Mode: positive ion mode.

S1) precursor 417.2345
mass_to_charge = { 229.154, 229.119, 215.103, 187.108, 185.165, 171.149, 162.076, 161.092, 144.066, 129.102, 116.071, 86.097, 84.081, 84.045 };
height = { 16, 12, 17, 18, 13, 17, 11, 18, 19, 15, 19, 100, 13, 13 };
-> C18H33N4O7+; most likely C18H32N4O7 as [M+H]+. No structure assigned. Likely class: Polypeptides. This scan alone may not settle the call. tR 2.8 min.
Annotated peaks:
  m/z 84.045 C4H6NO+
  m/z 84.081 C5H10N+
  m/z 86.097 C5H12N+
  m/z 116.071 C5H10NO2+
  m/z 129.102 C6H13N2O+
  m/z 144.066 C6H10NO3+
  m/z 161.092 C6H13N2O3+
  m/z 162.076 C6H12NO4+
  m/z 171.149 C9H19N2O+
  m/z 185.165 C10H21N2O+
  m/z 187.108 C8H15N2O3+
  m/z 215.103 C9H15N2O4+
  m/z 229.119 C10H17N2O4+
  m/z 229.154 C11H21N2O3+

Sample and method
Source given for the study: environmental samples
Acquired on: Q Exactive
Material: seawater dissolved organic matter
Method: positive mode
Extract: PPL solid-phase extraction
Title: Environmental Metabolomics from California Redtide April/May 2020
